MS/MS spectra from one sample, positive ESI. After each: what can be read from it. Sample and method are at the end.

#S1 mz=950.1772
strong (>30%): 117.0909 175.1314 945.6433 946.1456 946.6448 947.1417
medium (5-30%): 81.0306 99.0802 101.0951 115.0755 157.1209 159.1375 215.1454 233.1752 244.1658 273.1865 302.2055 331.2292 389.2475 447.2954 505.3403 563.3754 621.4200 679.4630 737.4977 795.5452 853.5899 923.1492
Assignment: Small ions: 115.0755 C6H11O2+. No formula scored well. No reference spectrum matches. Retention time: 584 s.

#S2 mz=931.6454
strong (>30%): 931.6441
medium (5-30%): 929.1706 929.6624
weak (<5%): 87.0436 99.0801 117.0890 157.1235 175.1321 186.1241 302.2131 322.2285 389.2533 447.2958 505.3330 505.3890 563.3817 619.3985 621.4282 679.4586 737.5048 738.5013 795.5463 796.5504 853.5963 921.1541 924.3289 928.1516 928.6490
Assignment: Precursor loses C6H6 to 853.5963. Small ions: 87.0436 C4H7O2+. No formula scored well. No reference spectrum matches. Retention time: 568 s.

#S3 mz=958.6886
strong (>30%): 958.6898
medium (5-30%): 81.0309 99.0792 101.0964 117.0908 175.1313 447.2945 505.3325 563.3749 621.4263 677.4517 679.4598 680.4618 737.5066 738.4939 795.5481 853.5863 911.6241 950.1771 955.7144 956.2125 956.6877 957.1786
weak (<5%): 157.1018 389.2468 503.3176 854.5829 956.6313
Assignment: Small ions: 157.1018 C12H13+, 101.0964 C6H13O+. No formula scored well. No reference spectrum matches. Retention time: 583 s.

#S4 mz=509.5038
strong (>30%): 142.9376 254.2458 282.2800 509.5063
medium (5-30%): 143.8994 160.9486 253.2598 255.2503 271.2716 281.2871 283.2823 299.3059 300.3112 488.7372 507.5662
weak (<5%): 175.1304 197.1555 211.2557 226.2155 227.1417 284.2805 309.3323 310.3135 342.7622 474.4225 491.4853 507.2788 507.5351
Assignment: The ion is C32H65N2O2+. A better scan would help confirm this. Retention time: 581 s.

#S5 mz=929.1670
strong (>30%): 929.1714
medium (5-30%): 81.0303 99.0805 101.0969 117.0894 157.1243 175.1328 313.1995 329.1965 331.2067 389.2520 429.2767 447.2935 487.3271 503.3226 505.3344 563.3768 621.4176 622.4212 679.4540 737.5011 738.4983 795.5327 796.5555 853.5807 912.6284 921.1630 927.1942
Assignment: Small ions: 101.0969 C6H13O+, 99.0805 C6H11O+. No formula scored well. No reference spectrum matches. Retention time: 569 s.

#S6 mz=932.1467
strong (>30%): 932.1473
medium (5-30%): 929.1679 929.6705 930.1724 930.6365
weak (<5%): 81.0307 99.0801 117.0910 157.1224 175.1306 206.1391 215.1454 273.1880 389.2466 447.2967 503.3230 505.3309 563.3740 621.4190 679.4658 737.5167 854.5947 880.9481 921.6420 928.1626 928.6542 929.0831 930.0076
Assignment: Small ions: 157.1224 C9H17O2+, 117.0910 C6H13O2+. No formula scored well. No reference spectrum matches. Retention time: 569 s.

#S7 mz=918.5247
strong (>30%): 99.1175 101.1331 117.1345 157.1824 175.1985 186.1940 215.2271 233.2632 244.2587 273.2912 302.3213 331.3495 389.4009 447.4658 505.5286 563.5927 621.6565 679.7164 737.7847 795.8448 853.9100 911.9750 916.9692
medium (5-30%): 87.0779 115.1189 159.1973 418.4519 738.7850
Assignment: Small ions: 101.1331 C7H17+, 99.1175 C7H15+. No formula scored well. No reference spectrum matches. Retention time: 574 s.

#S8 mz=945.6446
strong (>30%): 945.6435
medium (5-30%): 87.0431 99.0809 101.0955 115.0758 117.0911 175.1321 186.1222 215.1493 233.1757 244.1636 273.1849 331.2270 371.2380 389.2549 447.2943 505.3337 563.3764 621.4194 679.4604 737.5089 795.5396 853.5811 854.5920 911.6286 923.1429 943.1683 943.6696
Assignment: Small ions: 117.0911 C6H13O2+, 115.0758 C6H11O2+, 99.0809 C6H11O+, 87.0431 C4H7O2+. No formula scored well. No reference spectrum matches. Retention time: 585 s.

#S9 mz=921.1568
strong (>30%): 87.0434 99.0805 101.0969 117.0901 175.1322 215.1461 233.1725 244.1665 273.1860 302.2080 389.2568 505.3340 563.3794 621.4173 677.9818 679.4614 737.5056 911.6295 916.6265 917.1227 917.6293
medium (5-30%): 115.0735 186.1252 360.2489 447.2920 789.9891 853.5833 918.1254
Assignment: Small ions: 101.0969 C6H13O+, 99.0805 C6H11O+, 87.0434 C4H7O2+. No formula scored well. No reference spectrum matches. Retention time: 570 s.

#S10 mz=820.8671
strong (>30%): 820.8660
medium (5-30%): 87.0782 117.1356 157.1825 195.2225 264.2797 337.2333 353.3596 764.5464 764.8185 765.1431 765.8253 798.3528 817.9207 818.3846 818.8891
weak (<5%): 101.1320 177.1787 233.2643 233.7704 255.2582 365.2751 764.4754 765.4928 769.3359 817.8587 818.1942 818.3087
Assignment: Small ions: 101.1320 C7H17+. No formula scored well. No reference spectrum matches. Retention time: 576 s.

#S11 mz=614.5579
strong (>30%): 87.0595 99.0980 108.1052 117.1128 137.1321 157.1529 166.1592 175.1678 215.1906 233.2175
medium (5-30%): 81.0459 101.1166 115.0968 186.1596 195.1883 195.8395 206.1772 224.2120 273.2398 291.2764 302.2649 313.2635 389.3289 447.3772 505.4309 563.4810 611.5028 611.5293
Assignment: Small ions: 166.1592 C11H20N+, 137.1321 C10H17+, 117.1128 C4H13N4+, 115.0968 C4H11N4+. No formula scored well. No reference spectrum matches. Retention time: 571 s.

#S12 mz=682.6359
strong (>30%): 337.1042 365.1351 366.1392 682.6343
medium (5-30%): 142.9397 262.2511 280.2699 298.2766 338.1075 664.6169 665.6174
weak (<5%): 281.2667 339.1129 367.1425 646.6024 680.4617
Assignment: The ion is C42H84NO5+. A better scan would help confirm this. Retention time: 583 s.

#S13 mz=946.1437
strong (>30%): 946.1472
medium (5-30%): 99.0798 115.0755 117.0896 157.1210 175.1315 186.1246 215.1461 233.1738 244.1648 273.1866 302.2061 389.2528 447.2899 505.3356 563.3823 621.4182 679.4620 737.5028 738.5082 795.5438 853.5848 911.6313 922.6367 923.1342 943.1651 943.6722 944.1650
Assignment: Small ions: 115.0755 C6H11O2+. No formula scored well. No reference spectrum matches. Retention time: 584 s.

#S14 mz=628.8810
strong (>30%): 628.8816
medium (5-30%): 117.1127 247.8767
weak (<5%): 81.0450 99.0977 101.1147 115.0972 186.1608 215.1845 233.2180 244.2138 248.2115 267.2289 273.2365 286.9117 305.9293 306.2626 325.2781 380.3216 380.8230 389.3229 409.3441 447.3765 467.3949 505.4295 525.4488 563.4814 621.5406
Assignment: Small ions: 117.1127 C4H13N4+, 115.0972 C4H11N4+, 81.0450 C4H5N2+. No formula scored well. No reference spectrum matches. Retention time: 570 s.

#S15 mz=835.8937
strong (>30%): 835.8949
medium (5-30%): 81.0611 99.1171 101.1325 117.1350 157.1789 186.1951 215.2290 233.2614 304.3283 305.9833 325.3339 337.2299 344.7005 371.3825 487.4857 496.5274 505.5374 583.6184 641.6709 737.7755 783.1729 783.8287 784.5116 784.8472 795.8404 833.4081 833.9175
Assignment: Small ions: 101.1325 C7H17+, 99.1171 C7H15+. No formula scored well. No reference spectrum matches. Retention time: 578 s.

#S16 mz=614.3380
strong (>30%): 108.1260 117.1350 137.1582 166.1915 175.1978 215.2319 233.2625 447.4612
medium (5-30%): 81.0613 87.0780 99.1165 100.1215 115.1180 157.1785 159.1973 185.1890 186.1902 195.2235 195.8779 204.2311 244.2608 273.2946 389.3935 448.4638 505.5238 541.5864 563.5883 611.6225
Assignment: Small ions: 99.1165 C7H15+. No formula scored well. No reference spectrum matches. Retention time: 573 s.

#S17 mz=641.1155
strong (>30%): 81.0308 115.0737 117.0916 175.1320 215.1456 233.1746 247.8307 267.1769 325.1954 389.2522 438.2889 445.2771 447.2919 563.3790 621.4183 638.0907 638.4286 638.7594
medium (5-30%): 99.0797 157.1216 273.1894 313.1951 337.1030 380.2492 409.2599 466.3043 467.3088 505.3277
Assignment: Ion formula probably C30H25O16+. A better scan would help confirm this. Much of the strong signal is not assigned to this ion. Retention time: 583 s.

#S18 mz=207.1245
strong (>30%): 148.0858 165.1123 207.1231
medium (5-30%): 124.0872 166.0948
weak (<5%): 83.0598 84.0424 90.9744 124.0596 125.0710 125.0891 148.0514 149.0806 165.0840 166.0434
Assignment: The ion is C10H15N4O+. A better scan would help confirm this. Retention time: 566 s.

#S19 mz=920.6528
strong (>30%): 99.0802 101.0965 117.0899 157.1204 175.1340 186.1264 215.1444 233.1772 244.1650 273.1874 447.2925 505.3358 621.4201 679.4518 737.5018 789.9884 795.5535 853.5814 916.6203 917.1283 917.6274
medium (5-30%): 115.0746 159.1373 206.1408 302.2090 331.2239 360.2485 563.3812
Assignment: Small ions: 101.0965 C6H13O+. No formula scored well. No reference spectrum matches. Retention time: 569 s.

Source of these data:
Organism or sample type: Homo sapiens
Acquired on: maXis
Study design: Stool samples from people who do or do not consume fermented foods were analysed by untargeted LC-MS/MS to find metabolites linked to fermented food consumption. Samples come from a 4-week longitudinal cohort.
Sample: material: feces
Project: Danone fermentation study
Accession: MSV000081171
